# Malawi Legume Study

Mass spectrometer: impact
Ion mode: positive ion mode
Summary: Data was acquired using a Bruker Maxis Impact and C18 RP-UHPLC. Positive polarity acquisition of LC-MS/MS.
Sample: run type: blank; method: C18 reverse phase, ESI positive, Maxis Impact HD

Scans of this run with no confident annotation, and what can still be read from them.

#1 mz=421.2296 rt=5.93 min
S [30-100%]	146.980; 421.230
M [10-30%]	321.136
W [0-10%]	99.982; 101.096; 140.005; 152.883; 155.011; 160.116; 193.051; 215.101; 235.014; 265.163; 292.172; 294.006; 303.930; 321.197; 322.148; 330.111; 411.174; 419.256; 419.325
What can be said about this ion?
The ion is C18H39NaO7P+. A better scan would help confirm this.

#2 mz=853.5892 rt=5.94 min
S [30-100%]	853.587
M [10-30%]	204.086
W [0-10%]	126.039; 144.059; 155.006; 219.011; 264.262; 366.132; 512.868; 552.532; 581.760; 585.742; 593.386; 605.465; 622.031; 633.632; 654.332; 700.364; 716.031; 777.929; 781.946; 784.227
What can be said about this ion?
The ion is C42H86NaO15+. Another ion of the same compound would help confirm this.

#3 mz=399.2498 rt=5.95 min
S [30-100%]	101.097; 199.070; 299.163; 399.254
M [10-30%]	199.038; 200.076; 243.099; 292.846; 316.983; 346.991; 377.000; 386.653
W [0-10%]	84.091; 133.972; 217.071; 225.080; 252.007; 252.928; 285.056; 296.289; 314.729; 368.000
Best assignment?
Tentative composition C18H40O7P+.

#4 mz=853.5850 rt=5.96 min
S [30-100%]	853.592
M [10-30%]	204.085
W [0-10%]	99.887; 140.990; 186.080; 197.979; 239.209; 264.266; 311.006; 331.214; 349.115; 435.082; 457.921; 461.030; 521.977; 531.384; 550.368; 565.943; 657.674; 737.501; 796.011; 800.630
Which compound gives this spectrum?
The ion is C42H86NaO15+. Another ion of the same compound would help confirm this.

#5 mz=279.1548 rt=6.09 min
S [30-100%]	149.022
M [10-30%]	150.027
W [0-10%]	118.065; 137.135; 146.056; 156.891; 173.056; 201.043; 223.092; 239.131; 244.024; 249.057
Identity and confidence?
Tentative composition C14H24NaO4+. A better scan would help confirm this.

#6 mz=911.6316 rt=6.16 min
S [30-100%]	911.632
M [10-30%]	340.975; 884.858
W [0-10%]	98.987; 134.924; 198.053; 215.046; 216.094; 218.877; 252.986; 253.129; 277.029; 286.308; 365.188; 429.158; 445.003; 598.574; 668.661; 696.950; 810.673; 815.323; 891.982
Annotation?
Tentative composition C45H92NaO16+. Another ion of the same compound would help confirm this.

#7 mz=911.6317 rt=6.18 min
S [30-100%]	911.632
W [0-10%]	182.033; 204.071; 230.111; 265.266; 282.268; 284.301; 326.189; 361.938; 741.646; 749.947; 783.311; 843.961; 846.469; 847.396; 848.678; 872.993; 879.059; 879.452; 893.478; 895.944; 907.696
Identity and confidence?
Tentative composition C45H92NaO16+. Another ion of the same compound would help confirm this.

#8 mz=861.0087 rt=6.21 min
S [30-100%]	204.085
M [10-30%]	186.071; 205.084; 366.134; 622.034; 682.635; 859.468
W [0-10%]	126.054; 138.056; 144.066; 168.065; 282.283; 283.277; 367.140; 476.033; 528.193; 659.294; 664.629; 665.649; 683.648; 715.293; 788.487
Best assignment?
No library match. No confident formula. Low-mass fragments fit 144.066 C6H10NO3+, 138.056 C7H8NO2+.

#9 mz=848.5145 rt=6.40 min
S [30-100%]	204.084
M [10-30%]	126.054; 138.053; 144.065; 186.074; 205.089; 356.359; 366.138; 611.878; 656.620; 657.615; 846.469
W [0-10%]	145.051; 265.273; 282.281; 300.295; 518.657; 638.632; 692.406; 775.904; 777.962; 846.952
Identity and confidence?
Tentative composition C46H74NO13+. Some main peaks are unassigned, so the spectrum may be mixed.

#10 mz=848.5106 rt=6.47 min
S [30-100%]	186.072; 204.087 [C8H14NO5+]; 366.138 [C14H24NO10+]; 656.620
M [10-30%]	138.055 [C7H8NO2+]; 168.064; 205.089; 264.268 [C18H34N+]; 265.270; 300.283; 350.150; 512.205; 638.606; 657.635; 846.460; 846.979
W [0-10%]	126.054 [C6H8NO2+]; 144.062; 194.145; 265.302; 367.144; 789.929
Best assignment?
Tentative composition C46H74NO13+. A better scan would help confirm this.

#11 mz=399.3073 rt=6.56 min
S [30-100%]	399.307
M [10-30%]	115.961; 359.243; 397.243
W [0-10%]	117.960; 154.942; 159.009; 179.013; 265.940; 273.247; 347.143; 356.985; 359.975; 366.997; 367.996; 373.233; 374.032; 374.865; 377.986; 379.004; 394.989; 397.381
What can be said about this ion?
Tentative composition C21H44NaO5+. Another ion of the same compound would help confirm this.

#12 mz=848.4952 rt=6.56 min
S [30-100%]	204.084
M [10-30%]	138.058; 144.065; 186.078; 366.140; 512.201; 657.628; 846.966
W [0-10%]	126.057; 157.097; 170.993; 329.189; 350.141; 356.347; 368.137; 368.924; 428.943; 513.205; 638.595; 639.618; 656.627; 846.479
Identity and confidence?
Tentative composition C49H70NO11+. Some main peaks are unassigned, so the spectrum may be mixed.

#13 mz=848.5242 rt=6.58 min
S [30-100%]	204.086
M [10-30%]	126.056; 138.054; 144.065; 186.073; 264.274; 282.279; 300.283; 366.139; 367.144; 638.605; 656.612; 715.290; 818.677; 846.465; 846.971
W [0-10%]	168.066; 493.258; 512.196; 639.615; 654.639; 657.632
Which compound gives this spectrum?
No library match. No confident formula. Low-mass fragments fit 144.065 C6H10NO3+, 126.056 C6H8NO2+.

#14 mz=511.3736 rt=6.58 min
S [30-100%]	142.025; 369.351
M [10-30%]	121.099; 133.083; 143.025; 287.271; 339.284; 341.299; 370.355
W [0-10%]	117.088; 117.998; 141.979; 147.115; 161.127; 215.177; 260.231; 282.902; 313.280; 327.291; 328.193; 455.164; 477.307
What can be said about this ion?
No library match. No confident formula.

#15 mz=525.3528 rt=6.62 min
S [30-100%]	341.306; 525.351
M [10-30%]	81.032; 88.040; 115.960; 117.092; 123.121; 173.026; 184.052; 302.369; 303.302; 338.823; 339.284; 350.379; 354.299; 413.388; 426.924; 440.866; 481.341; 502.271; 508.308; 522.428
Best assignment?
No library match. No confident formula. Low-mass fragments fit 117.092 C6H13O2+, 88.040 C3H6NO2+.

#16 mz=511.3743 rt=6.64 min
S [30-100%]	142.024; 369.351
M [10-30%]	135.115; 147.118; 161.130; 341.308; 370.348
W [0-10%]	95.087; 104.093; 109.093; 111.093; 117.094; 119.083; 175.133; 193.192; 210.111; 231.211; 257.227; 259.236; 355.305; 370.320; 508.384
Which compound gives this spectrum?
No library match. No confident formula. Low-mass fragments fit 147.118 C11H15+, 111.093 C6H11N2+, 95.087 C7H11+.

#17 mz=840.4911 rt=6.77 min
S [30-100%]	138.053; 186.075 [C8H12NO4+]; 204.086 [C8H14NO5+]; 682.639
M [10-30%]	168.062; 184.075 [C12H10NO+]; 236.234; 264.270 [C18H34N+]; 366.131; 664.622; 665.626; 683.636; 771.890
W [0-10%]	126.052; 150.051; 179.928; 239.029; 253.260; 361.971; 368.757; 495.435; 620.589
Identity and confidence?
Tentative composition C47H70NO12+.

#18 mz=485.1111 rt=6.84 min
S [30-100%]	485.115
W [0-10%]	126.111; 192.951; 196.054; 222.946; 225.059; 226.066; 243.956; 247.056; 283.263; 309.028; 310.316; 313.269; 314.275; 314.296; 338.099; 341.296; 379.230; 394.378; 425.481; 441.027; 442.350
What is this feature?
Tentative composition C23H21F3N2NaO3S+. Another ion of the same compound would help confirm this.

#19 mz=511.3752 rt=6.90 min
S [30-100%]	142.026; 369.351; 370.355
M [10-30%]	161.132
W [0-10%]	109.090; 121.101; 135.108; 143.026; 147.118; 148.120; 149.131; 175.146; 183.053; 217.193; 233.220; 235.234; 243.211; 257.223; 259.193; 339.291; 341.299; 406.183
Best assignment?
Tentatively CC(C)CCCC(C)C1CCC2C3CC=C4CC(OP(=O)(O)OCCN)CCC4(C)C3CCC12C or a related isomer (C29H52NO4P, [M+H]+). The selected precursor is its M+1 isotope peak.

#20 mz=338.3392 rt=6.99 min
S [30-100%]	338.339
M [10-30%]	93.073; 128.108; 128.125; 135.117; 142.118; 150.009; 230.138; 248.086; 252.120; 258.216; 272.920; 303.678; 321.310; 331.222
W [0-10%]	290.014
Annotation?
Tentative composition C22H44NO+. A better scan would help confirm this.

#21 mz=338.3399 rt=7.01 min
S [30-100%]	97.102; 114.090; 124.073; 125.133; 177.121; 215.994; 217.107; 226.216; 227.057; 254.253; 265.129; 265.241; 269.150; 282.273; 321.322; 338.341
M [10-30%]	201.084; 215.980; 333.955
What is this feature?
Tentative composition C22H44NO+. A better scan would help confirm this.

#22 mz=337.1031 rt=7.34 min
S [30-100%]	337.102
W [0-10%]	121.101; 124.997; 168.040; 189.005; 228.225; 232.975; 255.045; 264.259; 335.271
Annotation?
Tentative composition C18H18NaO5+. Another ion of the same compound would help confirm this.
